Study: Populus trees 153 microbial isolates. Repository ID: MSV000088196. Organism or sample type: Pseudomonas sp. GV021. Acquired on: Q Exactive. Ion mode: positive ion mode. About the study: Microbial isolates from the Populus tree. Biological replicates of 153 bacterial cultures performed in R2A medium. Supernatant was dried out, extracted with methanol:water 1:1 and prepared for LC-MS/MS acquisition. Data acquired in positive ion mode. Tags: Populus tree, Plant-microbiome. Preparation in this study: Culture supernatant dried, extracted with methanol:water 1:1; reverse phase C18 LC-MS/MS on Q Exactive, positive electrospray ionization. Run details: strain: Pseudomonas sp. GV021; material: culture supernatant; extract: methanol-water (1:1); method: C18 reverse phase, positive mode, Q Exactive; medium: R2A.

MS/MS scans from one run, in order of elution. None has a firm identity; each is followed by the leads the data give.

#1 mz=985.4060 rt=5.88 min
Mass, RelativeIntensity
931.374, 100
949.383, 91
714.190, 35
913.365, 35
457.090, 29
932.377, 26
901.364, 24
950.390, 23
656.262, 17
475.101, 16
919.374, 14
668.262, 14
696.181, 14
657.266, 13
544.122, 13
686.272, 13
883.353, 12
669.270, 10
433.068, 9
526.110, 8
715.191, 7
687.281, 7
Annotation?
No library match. No formula scored well. Precursor loses 2 H2O to 949.383, 3 H2O to 931.374.

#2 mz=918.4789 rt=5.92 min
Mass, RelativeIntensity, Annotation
918.478, 100, precursor
900.468, 71, C55H66NO10+ (loss of H2O)
856.478, 21, C54H66NO8+ (loss of CH2O3)
882.458, 15, C55H64NO9+ (loss of 2 H2O)
646.280, 14, C40H40NO7+
901.471, 14, 
619.346, 13, C44H45NO2+•
872.474, 10, C54H66NO9+ (loss of CH2O2)
742.396, 9, C44H56NO9+
760.409, 9, C44H58NO10+
706.378, 7, 
838.464, 6, 
724.389, 6, 
102.053, 6, 
475.291, 5, C24H43O9+
483.319, 5, C23H47O10+
655.367, 5, 
601.335, 5, 
854.463, 5, C54H64NO8+ (loss of CH2O2 + H2O)
447.297, 5, C23H43O8+
857.482, 4, 
864.448, 4, C55H62NO8+ (loss of 3 H2O)
Identity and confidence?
Tentative composition C55H68NO11+. (p = 0.59)

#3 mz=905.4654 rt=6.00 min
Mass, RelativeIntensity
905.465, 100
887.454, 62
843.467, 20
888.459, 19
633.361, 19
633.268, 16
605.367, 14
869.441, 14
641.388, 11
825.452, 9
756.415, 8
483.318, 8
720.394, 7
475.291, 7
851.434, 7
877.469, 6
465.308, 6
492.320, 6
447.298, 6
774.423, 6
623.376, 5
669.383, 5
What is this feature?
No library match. No formula scored well. Precursor loses H2O to 887.454, CO to 877.469, 3 H2O to 851.434.

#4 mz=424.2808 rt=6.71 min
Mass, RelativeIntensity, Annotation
214.082, 100, C8H12N3O4+
406.271, 40, C22H36N3O4+ (loss of H2O)
196.072, 39, C8H10N3O3+
350.281, 26, C20H36N3O2+ (loss of C2H2O3)
186.088, 18, C7H12N3O3+
424.281, 16, precursor
343.132, 11, 
123.042, 10, 
101.071, 8, C4H9N2O+
123.080, 6, C8H11O+
407.274, 6, 
137.058, 6, 
177.088, 5, C6H13N2O4+
131.081, 5, C5H11N2O2+
215.086, 5, 
121.063, 5, 
383.167, 3, 
237.110, 3, 
113.060, 3, 
168.077, 3, 
179.068, 3, 
264.119, 3, 
Annotation?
Tentative composition C22H38N3O5+. (p = 0.56)

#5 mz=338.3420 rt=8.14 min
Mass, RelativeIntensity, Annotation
338.342, 100, precursor
303.305, 57, C22H39+ (loss of H2O + NH3)
321.316, 48, C22H41O+ (loss of NH3)
149.133, 43, C11H17+
109.101, 42, C8H13+
111.117, 34, C8H15+
209.079, 32, 
135.117, 29, C10H15+
123.117, 27, C9H15+
163.148, 25, C12H19+
121.101, 23, C9H13+
297.131, 16, 
273.910, 15, 
139.112, 13, C9H15O+
233.901, 13, 
107.086, 13, C8H11+
111.080, 13, C7H11O+
114.091, 13, C6H12NO+
255.900, 13, 
177.164, 13, C13H21+
128.107, 13, C7H14NO+
153.127, 12, C10H17O+
What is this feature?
Tentatively the lipid FA 22:1 amide (C22H43NO, [M+H]+). (p = 0.58)

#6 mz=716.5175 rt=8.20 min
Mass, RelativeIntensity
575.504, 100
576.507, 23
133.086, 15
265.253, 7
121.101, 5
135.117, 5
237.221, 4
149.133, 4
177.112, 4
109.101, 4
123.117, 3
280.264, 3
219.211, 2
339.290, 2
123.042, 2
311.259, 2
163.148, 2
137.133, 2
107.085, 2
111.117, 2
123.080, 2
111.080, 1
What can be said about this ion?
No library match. No formula scored well. By mass alone: 133.086 C6H13O3+, 121.101 C9H13+.

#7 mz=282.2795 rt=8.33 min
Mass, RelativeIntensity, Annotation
282.279, 100, precursor
247.242, 41, C18H31+ (loss of H2O + NH3)
265.253, 37, C18H33O+ (loss of NH3)
135.117, 27, C10H15+
149.133, 23, C11H17+
111.117, 20, C8H15+
109.101, 19, C8H13+
114.091, 16, C6H12NO+
123.081, 15, C8H11O+
121.101, 15, C9H13+
163.148, 15, 
111.081, 13, C7H11O+
100.076, 11, C5H10NO+
123.117, 10, C9H15+
125.096, 8, C8H13O+
225.102, 8, 
128.107, 8, C7H14NO+
107.086, 8, C8H11+
177.164, 8, 
239.118, 7, 
191.179, 7, 
142.123, 6, C8H16NO+
What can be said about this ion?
Tentatively the lipid FA 18:1 amide (C18H35NO, [M+H]+). (p = 0.51)

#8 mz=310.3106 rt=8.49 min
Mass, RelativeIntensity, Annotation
310.311, 100, precursor
228.232, 35, C14H30NO+ (loss of C6H10)
181.084, 7, 
270.280, 6, C17H36NO+ (loss of C3H4)
123.042, 5, 
137.058, 3, 
237.110, 3, 
109.101, 3, C8H13+
229.236, 2, 
275.274, 2, C20H35+ (loss of H2O + NH3)
193.084, 2, 
123.080, 2, C8H11O+
253.105, 2, 
269.136, 2, 
251.126, 2, 
179.068, 2, 
135.117, 2, C10H15+
111.117, 1, C8H15+
293.284, 1, 
269.100, 1, 
123.117, 1, 
121.062, 1, 
Which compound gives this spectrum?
Tentative composition C20H40NO+. (p = 0.63)

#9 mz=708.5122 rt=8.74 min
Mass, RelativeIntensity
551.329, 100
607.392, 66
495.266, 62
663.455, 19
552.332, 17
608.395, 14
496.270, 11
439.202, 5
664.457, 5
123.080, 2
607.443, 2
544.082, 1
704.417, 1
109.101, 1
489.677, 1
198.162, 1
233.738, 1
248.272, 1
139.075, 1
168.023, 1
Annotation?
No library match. Candidate ion formulas, none certain: C44H71NO4P+ (66% of fragment height). Precursor loses C2H7N to 663.455.

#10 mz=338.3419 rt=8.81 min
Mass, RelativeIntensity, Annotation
338.342, 100, precursor
256.264, 25, C16H34NO+ (loss of C6H10)
303.305, 17, C22H39+ (loss of H2O + NH3)
321.316, 13, C22H41O+ (loss of NH3)
149.133, 9, C11H17+
109.101, 8, C8H13+
121.101, 7, C9H13+
123.117, 6, C9H15+
114.091, 6, C6H12NO+
135.117, 6, C10H15+
111.117, 5, C8H15+
125.133, 4, C9H17+
163.148, 4, C12H19+
111.080, 4, C7H11O+
100.076, 3, C5H10NO+
142.123, 3, C8H16NO+
139.112, 3, C9H15O+
128.107, 3, C7H14NO+
205.195, 3, 
170.154, 3, C10H20NO+
298.311, 3, C19H40NO+ (loss of C3H4)
177.164, 2, C13H21+
Identity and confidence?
Likely the lipid FA 22:1 amide (C22H43NO, [M+H]+). (p = 0.89)

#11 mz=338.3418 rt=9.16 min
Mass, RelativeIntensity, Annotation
338.342, 100, precursor
209.079, 26, 
303.305, 25, C22H39+ (loss of H2O + NH3)
321.315, 21, C22H41O+ (loss of NH3)
135.117, 15, C10H15+
111.117, 14, C8H15+
109.101, 13, C8H13+
163.148, 11, C12H19+
121.101, 10, C9H13+
149.133, 10, C11H17+
114.092, 8, C6H12NO+
128.107, 8, C7H14NO+
123.117, 8, C9H15+
123.042, 7, 
111.081, 6, C7H11O+
297.131, 6, 
137.058, 5, 
139.112, 5, C9H15O+
184.170, 5, C11H22NO+
304.309, 5, 
107.086, 4, C8H11+
219.211, 4, 
What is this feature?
Tentatively the lipid FA 22:1 amide (C22H43NO, [M+H]+). (p = 0.58)

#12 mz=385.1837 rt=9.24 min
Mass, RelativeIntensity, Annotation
255.121, 100, C11H20NaO5+
385.184, 59, precursor
123.042, 59, C5H8NaO2+
137.057, 48, C6H10NaO2+
183.063, 26, C7H12NaO4+
197.079, 23, C8H14NaO4+
181.084, 23, C8H14NaO3+
311.147, 14, C14H24NaO6+ (loss of C3H6O2)
121.062, 13, C6H10NaO+
237.110, 13, C11H18NaO4+
253.104, 11, C11H18NaO5+
125.021, 11, C4H6NaO3+
179.068, 10, C8H12NaO3+
179.104, 10, C9H16NaO2+
209.079, 9, C9H14NaO4+
138.065, 9, 
195.099, 9, C9H16NaO3+
165.052, 8, C7H10NaO3+
164.081, 8, 
193.084, 6, C9H14NaO3+
225.073, 5, C9H14NaO5+
177.089, 4, C9H14NaO2+
Which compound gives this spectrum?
Tentative composition C17H30NaO8+. (p = 0.60)

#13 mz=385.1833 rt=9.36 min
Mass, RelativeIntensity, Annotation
255.121, 100, C11H20NaO5+
123.042, 63, C5H8NaO2+
385.184, 60, precursor
137.057, 51, C6H10NaO2+
183.063, 26, C7H12NaO4+
197.079, 19, C8H14NaO4+
181.084, 18, C8H14NaO3+
311.147, 16, C14H24NaO6+ (loss of C3H6O2)
237.110, 14, C11H18NaO4+
179.105, 13, C9H16NaO2+
179.068, 12, C8H12NaO3+
121.062, 11, C6H10NaO+
195.099, 9, C9H16NaO3+
125.021, 9, C4H6NaO3+
256.124, 8, 
138.065, 7, 
225.074, 7, C9H14NaO5+
253.105, 6, C11H18NaO5+
177.088, 5, C9H14NaO2+
165.053, 4, C7H10NaO3+
164.081, 4, 
211.094, 4, C9H16NaO4+
Identity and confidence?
Tentative composition C17H30NaO8+. (p = 0.60)

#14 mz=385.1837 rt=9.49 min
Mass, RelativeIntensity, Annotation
255.121, 100, C11H20NaO5+
123.042, 64, C5H8NaO2+
137.057, 63, C6H10NaO2+
385.184, 59, precursor
183.063, 26, C7H12NaO4+
197.078, 24, C8H14NaO4+
181.084, 23, C8H14NaO3+
311.147, 21, C14H24NaO6+ (loss of C3H6O2)
237.110, 12, C11H18NaO4+
121.062, 10, C6H10NaO+
125.021, 10, C4H6NaO3+
179.104, 9, C9H16NaO2+
195.099, 9, C9H16NaO3+
138.065, 8, 
165.052, 8, C7H10NaO3+
179.068, 7, C8H12NaO3+
256.124, 7, 
139.073, 6, C6H12NaO2+
253.105, 6, C11H18NaO5+
164.081, 6, 
177.089, 5, C9H14NaO2+
315.081, 4, 
Which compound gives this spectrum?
Tentative composition C17H30NaO8+. (p = 0.60)

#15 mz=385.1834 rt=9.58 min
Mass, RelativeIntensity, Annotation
255.121, 100, C11H20NaO5+
123.042, 59, C5H8NaO2+
385.184, 57, precursor
137.057, 53, C6H10NaO2+
183.063, 28, C7H12NaO4+
181.084, 21, C8H14NaO3+
311.147, 18, C14H24NaO6+ (loss of C3H6O2)
197.079, 18, C8H14NaO4+
237.110, 16, C11H18NaO4+
121.062, 12, C6H10NaO+
179.068, 10, C8H12NaO3+
195.099, 9, C9H16NaO3+
256.124, 9, 
139.073, 8, C6H12NaO2+
125.021, 7, C4H6NaO3+
179.105, 7, C9H16NaO2+
138.065, 7, 
253.105, 7, C11H18NaO5+
223.094, 6, C10H16NaO4+
193.084, 6, C9H14NaO3+
164.081, 6, 
124.045, 6, 
What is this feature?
Tentative composition C17H30NaO8+. (p = 0.60)

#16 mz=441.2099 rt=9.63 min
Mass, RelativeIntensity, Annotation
123.042, 100, C5H8NaO2+
137.057, 51, C6H10NaO2+
441.210, 43, precursor
181.083, 40, C8H14NaO3+
237.110, 38, C11H18NaO4+
311.147, 33, C14H24NaO6+
251.125, 28, C12H20NaO4+
253.105, 27, C11H18NaO5+
193.083, 25, C9H14NaO3+
197.078, 21, C8H14NaO4+
179.068, 21, C8H12NaO3+
121.062, 19, C6H10NaO+
195.099, 14, C9H16NaO3+
209.079, 14, C9H14NaO4+
267.120, 12, C12H20NaO5+
311.184, 12, C15H28NaO5+
223.094, 12, C10H16NaO4+
221.115, 12, C11H18NaO3+
255.120, 11, C11H20NaO5+
253.142, 10, C12H22NaO4+
251.089, 9, C11H16NaO5+
165.052, 9, C7H10NaO3+
Identity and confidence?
Ion C20H34NaO9+, likely [M+Na]+ of C20H34O9; structure open. (p = 0.85)

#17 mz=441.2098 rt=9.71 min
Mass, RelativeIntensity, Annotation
123.042, 100, C5H8NaO2+
137.057, 58, C6H10NaO2+
441.210, 47, precursor
251.126, 36, C12H20NaO4+
237.110, 35, C11H18NaO4+
181.084, 34, C8H14NaO3+
311.147, 27, C14H24NaO6+
253.105, 23, C11H18NaO5+
121.063, 19, C6H10NaO+
197.079, 18, C8H14NaO4+
193.084, 17, C9H14NaO3+
195.100, 14, C9H16NaO3+
209.079, 14, C9H14NaO4+
179.068, 14, C8H12NaO3+
165.052, 12, C7H10NaO3+
223.094, 11, C10H16NaO4+
255.121, 10, C11H20NaO5+
177.088, 9, C9H14NaO2+
235.131, 8, C12H20NaO3+
267.121, 8, C12H20NaO5+
295.152, 8, C14H24NaO5+
235.094, 8, C11H16NaO4+
Which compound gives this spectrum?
Ion C20H34NaO9+, likely [M+Na]+ of C20H34O9; structure open. (p = 0.85)

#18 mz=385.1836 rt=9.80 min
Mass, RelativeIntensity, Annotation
255.121, 100, C11H20NaO5+
123.042, 62, C5H8NaO2+
385.184, 58, precursor
137.057, 42, C6H10NaO2+
183.063, 25, C7H12NaO4+
181.084, 22, C8H14NaO3+
197.079, 20, C8H14NaO4+
237.110, 15, C11H18NaO4+
311.147, 14, C14H24NaO6+ (loss of C3H6O2)
121.063, 13, C6H10NaO+
195.099, 10, C9H16NaO3+
179.104, 10, C9H16NaO2+
164.081, 9, 
253.105, 9, C11H18NaO5+
179.068, 9, C8H12NaO3+
138.065, 8, 
125.021, 7, C4H6NaO3+
139.073, 6, C6H12NaO2+
165.052, 6, C7H10NaO3+
225.073, 6, C9H14NaO5+
256.124, 6, 
223.094, 6, C10H16NaO4+
Identity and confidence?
Tentative composition C17H30NaO8+. (p = 0.60)

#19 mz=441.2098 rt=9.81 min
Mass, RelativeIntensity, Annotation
123.042, 100, C5H8NaO2+
137.057, 54, C6H10NaO2+
441.209, 43, precursor
237.110, 35, C11H18NaO4+
311.147, 34, C14H24NaO6+
181.084, 33, C8H14NaO3+
251.126, 32, C12H20NaO4+
193.084, 21, C9H14NaO3+
179.068, 18, C8H12NaO3+
197.078, 18, C8H14NaO4+
165.052, 13, C7H10NaO3+
267.120, 13, C12H20NaO5+
253.105, 12, C11H18NaO5+
195.099, 12, C9H16NaO3+
223.094, 12, C10H16NaO4+
255.121, 11, C11H20NaO5+
209.078, 10, C9H14NaO4+
235.131, 10, C12H20NaO3+
121.062, 10, C6H10NaO+
221.115, 10, C11H18NaO3+
183.063, 9, C7H12NaO4+
295.152, 8, C14H24NaO5+
Best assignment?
Ion C20H34NaO9+, likely [M+Na]+ of C20H34O9; structure open. (p = 0.85)

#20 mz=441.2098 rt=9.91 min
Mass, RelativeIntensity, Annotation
123.042, 100, C5H8NaO2+
441.210, 40, precursor
237.110, 39, C11H18NaO4+
137.057, 38, C6H10NaO2+
181.084, 26, C8H14NaO3+
251.126, 24, C12H20NaO4+
253.105, 20, C11H18NaO5+
179.068, 18, C8H12NaO3+
311.147, 17, C14H24NaO6+
209.079, 16, C9H14NaO4+
197.078, 16, C8H14NaO4+
193.084, 16, C9H14NaO3+
255.120, 16, C11H20NaO5+
195.099, 13, C9H16NaO3+
121.063, 13, C6H10NaO+
177.089, 11, C9H14NaO2+
223.094, 9, C10H16NaO4+
211.094, 8, C9H16NaO4+
165.052, 8, C7H10NaO3+
253.141, 8, C12H22NaO4+
367.174, 8, C17H28NaO7+ (loss of C3H6O2)
267.121, 8, C12H20NaO5+
Which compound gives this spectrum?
Ion C20H34NaO9+, likely [M+Na]+ of C20H34O9; structure open. (p = 0.86)

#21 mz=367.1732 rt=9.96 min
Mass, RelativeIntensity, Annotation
367.174, 100, precursor
123.042, 82, C5H8NaO2+
237.110, 69, C11H18NaO4+
137.058, 60, C6H10NaO2+
179.068, 29, C8H12NaO3+
193.084, 25, C9H14NaO3+
181.084, 21, C8H14NaO3+
293.136, 20, C14H22NaO5+ (loss of C3H6O2)
325.163, 18, C15H26NaO6+ (loss of C2H2O)
121.062, 16, C6H10NaO+
325.125, 16, C14H22NaO7+ (loss of C3H6)
125.021, 15, C4H6NaO3+
309.131, 14, C14H22NaO6+ (loss of C3H6O)
253.104, 13, C11H18NaO5+
177.089, 12, C9H14NaO2+
209.078, 11, C9H14NaO4+
327.142, 10, C14H24NaO7+ (loss of C3H4)
251.126, 10, C12H20NaO4+
195.100, 10, C9H16NaO3+
265.142, 9, C13H22NaO4+
279.157, 9, C14H24NaO4+ (loss of C3H4O3)
235.130, 9, C12H20NaO3+
Identity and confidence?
Ion C17H28NaO7+, likely [M+Na]+ of C17H28O7; structure open. (p = 0.83)

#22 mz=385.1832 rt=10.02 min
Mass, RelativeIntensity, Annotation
255.121, 100, C11H20NaO5+
123.042, 58, C5H8NaO2+
137.057, 48, C6H10NaO2+
385.184, 42, precursor
183.063, 22, C7H12NaO4+
181.084, 21, C8H14NaO3+
197.079, 19, C8H14NaO4+
125.021, 12, C4H6NaO3+
179.104, 11, C9H16NaO2+
237.110, 10, C11H18NaO4+
121.062, 10, C6H10NaO+
179.068, 8, C8H12NaO3+
311.146, 7, C14H24NaO6+ (loss of C3H6O2)
195.099, 7, C9H16NaO3+
165.052, 6, C7H10NaO3+
164.081, 6, 
138.065, 6, 
256.125, 5, 
223.094, 5, C10H16NaO4+
225.073, 4, C9H14NaO5+
124.045, 4, 
253.105, 4, 
Best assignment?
Tentative composition C17H30NaO8+. (p = 0.60)
